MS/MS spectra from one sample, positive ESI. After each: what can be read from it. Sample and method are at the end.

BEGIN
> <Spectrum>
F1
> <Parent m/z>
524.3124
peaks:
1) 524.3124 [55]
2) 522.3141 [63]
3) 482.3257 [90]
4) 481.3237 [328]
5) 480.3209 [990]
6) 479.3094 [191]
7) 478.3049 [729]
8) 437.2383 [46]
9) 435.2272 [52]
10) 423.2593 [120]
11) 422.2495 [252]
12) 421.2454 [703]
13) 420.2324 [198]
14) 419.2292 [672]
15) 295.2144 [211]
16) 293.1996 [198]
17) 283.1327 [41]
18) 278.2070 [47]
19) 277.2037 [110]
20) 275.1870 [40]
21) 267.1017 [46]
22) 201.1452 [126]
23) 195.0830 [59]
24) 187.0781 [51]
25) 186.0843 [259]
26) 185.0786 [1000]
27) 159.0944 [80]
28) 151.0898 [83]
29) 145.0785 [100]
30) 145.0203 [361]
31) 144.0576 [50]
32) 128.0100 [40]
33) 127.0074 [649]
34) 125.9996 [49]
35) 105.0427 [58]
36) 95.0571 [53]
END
Precursor loses CO2 to 480.3209, CH2O2 to 478.3049. Eluted at 225 s.

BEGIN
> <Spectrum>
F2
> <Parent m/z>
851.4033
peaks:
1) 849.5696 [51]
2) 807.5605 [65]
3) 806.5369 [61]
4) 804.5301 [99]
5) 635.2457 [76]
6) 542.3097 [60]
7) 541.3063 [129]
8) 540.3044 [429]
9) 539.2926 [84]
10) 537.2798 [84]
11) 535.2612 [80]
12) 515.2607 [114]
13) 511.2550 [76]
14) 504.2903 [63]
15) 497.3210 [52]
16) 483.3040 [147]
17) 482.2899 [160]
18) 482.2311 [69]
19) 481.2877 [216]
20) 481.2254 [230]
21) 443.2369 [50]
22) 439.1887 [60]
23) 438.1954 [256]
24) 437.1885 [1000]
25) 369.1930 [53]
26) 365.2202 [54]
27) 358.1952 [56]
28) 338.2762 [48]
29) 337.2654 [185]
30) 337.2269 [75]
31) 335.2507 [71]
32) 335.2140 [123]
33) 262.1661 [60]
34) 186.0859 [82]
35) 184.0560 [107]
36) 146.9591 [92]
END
Ion formula probably C48H60NaO12+. This scan alone may not settle the call. Estimated probability 0.76. Eluted at 275 s.
Peaks:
  482.2899: C26H42O8+•
  511.2550: C26H39O10+
  535.2612: C37H36NaO2+
  537.2798: C30H42NaO7+
Structure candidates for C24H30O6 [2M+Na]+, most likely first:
  Eplerenone, COC(=O)C1CC2=CC(=O)CCC2(C)C23OC2CC2(C)C(CCC24CCC(=O)O4)C13 30%
  something else 70%

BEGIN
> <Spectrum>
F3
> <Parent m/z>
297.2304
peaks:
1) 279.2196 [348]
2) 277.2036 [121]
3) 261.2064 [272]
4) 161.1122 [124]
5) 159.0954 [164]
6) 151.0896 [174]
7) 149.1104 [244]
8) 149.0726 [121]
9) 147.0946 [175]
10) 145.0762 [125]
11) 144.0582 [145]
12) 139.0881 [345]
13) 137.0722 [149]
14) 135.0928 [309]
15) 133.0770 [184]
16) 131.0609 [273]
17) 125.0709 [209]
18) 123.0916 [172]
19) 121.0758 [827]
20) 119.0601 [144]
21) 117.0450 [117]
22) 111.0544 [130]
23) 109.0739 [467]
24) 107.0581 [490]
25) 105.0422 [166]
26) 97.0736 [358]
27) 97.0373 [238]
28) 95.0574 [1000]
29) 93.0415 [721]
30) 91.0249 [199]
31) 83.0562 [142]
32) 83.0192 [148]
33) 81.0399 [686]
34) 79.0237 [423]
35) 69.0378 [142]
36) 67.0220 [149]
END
Precursor loses H2O to 279.2196. Fragments with one fitting formula: 123.0916 C7H11N2+, 121.0758 C7H9N2+, 119.0601 C7H7N2+. Eluted at 276 s.

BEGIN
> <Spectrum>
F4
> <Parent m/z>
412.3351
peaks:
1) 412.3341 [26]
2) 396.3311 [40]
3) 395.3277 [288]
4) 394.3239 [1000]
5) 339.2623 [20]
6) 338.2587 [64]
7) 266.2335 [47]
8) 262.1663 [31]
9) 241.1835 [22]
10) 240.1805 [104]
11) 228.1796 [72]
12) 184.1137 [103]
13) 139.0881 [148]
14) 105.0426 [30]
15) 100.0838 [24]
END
Precursor loses H2O to 394.3239. Candidate ion formulas, none certain: C24H47NO2P+ (score 0.17, explains 35%). Eluted at 240 s.

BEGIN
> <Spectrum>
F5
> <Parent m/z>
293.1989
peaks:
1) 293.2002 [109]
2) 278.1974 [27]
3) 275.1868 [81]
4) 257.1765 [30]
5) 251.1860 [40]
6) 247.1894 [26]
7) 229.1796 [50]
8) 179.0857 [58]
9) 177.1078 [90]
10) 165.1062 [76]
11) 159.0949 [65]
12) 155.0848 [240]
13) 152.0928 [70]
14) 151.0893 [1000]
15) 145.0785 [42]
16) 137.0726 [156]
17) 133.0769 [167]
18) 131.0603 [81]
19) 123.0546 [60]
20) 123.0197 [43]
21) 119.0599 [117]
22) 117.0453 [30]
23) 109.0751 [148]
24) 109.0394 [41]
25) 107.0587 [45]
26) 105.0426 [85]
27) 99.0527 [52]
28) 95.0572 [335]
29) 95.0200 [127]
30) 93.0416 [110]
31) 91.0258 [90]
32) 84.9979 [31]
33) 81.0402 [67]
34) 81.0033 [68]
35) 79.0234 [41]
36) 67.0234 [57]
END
Fragments with one fitting formula: 155.0848 C12H11+, 131.0603 C8H7N2+, 119.0599 C7H7N2+. Eluted at 264 s.

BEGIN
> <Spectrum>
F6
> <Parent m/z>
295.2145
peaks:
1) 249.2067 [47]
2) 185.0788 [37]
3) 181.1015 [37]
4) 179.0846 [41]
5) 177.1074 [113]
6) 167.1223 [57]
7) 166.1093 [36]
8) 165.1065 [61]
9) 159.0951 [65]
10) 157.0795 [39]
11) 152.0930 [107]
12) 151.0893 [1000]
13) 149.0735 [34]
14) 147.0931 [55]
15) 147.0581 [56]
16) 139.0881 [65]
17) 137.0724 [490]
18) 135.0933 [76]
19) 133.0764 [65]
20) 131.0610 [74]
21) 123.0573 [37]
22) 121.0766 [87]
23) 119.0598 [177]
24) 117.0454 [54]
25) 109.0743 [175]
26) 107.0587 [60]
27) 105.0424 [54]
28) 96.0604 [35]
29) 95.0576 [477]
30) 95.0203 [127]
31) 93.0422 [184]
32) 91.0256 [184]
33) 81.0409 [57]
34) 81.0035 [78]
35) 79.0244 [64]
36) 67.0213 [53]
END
Fragments with one fitting formula: 133.0764 C8H9N2+, 119.0598 C7H7N2+. Eluted at 267 s.

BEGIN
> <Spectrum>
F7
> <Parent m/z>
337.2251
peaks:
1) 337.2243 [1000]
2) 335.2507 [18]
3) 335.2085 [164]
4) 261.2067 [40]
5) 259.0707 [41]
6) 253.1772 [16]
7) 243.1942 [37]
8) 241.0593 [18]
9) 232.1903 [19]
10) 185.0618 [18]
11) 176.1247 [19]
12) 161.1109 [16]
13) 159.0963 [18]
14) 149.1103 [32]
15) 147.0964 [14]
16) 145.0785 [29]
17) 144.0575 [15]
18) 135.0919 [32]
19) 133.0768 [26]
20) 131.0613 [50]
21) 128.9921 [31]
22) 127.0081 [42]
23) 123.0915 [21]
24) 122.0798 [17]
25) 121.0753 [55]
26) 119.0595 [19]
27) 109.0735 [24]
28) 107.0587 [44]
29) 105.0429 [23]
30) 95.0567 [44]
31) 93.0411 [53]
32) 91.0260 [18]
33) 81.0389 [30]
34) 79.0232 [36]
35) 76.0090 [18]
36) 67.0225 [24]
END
Fragments with one fitting formula: 135.0919 C8H11N2+, 123.0915 C7H11N2+, 121.0753 C7H9N2+. Eluted at 276 s.

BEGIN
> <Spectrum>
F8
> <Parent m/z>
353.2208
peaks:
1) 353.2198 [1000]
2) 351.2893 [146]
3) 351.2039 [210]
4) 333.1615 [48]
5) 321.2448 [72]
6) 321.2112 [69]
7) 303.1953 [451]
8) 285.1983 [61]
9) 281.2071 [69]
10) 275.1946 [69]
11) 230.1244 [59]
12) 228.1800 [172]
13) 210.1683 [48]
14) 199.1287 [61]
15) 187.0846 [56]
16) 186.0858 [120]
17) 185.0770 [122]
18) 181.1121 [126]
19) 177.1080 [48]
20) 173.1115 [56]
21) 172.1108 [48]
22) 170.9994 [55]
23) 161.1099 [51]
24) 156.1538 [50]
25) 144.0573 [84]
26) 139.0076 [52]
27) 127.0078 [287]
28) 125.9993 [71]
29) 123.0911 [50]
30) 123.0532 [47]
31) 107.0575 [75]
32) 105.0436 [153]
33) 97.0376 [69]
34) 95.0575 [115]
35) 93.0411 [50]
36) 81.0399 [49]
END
Ion formula probably C20H30N2NaO2+. This scan alone may not settle the call. Eluted at 240 s.

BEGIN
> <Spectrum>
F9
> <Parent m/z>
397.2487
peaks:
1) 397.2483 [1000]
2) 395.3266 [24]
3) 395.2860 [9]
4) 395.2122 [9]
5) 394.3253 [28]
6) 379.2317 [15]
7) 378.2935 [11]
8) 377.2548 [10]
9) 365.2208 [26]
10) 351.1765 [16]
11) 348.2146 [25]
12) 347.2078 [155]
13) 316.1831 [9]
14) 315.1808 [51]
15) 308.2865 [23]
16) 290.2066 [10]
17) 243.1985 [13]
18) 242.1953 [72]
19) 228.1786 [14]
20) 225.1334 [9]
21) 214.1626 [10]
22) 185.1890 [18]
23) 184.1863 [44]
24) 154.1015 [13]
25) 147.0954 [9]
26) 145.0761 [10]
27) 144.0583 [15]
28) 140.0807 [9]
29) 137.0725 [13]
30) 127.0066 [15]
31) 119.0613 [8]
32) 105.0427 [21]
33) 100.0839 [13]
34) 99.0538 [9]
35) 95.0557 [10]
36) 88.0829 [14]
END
Precursor loses CH4O to 365.2208. Fragments with one fitting formula: 145.0761 C9H9N2+. Eluted at 267 s.

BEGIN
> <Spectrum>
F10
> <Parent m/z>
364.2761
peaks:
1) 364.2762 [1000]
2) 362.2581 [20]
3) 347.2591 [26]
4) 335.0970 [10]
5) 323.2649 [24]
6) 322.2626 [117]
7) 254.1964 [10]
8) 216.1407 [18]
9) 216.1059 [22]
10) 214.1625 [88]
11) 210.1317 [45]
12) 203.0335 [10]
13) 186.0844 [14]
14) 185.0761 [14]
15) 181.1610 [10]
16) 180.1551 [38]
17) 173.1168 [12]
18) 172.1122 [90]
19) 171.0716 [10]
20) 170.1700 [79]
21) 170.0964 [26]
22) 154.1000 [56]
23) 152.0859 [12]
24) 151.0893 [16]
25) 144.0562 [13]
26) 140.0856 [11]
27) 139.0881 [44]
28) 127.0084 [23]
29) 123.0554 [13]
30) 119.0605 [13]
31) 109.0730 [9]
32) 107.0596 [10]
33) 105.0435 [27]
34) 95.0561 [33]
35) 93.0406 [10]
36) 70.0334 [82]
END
Fragments with one fitting formula: 172.1122 C12H14N+, 170.0964 C12H12N+, 123.0554 C6H7N2O+, 119.0605 C7H7N2+, 107.0596 C6H7N2+. Eluted at 232 s.

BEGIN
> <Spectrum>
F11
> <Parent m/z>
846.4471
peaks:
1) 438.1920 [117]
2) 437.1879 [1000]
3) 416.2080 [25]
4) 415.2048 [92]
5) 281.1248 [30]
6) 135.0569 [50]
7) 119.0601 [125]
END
Ion formula probably C48H64NO12+. This ion alone may not settle the call. Estimated probability 0.74. Eluted at 274 s.
Peaks:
  415.2048: C31H27O+
  437.1879: C33H25O+

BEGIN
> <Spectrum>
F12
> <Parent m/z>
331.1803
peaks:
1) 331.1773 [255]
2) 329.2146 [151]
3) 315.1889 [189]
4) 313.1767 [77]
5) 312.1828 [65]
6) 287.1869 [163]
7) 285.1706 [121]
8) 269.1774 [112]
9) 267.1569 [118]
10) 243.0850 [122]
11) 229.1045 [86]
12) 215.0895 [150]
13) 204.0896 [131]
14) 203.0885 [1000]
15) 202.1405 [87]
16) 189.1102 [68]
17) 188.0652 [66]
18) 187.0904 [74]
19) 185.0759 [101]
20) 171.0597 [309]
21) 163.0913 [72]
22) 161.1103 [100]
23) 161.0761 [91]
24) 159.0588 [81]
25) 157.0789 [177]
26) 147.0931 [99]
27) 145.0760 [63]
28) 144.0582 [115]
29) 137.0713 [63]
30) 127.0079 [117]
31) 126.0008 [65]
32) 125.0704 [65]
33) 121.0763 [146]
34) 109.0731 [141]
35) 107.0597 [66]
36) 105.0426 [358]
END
Fragments with one fitting formula: 145.0760 C9H9N2+, 137.0713 C7H9N2O+, 121.0763 C7H9N2+, 107.0597 C6H7N2+. Eluted at 238 s.

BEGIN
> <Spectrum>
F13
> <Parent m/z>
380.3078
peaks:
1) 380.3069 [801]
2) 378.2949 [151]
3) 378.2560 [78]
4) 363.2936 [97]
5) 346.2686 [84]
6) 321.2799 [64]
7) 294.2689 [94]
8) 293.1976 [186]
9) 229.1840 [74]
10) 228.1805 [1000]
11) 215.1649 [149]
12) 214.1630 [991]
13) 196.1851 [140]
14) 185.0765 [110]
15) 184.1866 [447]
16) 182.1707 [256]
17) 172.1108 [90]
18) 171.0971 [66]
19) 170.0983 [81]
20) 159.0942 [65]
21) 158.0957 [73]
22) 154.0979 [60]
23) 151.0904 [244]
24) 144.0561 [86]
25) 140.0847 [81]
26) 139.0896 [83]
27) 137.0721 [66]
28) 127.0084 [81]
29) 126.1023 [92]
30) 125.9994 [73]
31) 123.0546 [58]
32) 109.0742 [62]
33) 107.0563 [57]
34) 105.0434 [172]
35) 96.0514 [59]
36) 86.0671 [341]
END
Fragments with one fitting formula: 158.0957 C11H12N+, 126.1023 C6H12N3+. Eluted at 251 s.

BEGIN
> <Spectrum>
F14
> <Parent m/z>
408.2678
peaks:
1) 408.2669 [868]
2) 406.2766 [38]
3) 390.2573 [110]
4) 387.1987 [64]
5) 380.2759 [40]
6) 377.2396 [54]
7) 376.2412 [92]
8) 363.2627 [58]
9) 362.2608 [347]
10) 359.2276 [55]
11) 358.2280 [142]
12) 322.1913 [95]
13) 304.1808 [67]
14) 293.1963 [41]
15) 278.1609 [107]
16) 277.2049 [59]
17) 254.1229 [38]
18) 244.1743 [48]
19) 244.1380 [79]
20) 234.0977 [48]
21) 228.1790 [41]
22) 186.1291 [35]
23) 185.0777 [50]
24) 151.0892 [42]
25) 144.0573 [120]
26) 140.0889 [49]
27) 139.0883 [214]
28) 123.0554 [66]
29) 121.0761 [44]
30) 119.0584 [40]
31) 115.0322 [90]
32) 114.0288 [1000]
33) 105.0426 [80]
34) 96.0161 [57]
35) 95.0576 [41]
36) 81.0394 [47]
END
Precursor loses H2O to 390.2573, CH2O2 to 362.2608. Fragments with one fitting formula: 123.0554 C6H7N2O+. Eluted at 229 s.

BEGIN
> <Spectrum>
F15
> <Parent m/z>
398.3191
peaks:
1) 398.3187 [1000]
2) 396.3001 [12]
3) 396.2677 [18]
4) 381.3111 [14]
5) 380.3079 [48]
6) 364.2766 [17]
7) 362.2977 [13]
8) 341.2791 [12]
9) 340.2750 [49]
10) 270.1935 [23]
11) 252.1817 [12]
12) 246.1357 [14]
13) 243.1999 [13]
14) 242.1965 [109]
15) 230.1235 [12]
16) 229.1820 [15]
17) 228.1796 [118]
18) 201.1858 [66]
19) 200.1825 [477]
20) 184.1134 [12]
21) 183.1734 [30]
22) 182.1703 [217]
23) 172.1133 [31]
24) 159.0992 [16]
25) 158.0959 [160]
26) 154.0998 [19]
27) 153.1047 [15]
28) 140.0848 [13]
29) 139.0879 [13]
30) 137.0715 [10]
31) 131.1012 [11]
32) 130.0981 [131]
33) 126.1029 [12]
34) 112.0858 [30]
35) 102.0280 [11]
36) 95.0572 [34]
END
Precursor loses H2O to 380.3079. Fragments with one fitting formula: 158.0959 C11H12N+. Eluted at 227 s.

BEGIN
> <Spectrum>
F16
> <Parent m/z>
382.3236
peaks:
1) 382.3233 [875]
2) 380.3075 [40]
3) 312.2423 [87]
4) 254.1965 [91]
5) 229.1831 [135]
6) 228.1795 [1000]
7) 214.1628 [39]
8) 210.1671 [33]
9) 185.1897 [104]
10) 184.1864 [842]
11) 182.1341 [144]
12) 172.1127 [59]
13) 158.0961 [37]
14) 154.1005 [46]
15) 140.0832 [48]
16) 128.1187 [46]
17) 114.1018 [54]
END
Fragments with one fitting formula: 172.1127 C12H14N+, 114.1018 C5H12N3+. Eluted at 242 s.

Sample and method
Organism or sample type: Boletus fibrillosus
MS platform: impact HD
Sample metadata: extract: methanol; setting: wild collected, mushroom festival, rural; material: mushroom fruiting body tissue
Dataset: Mount Pisgah Mushrooms 2019 Samples
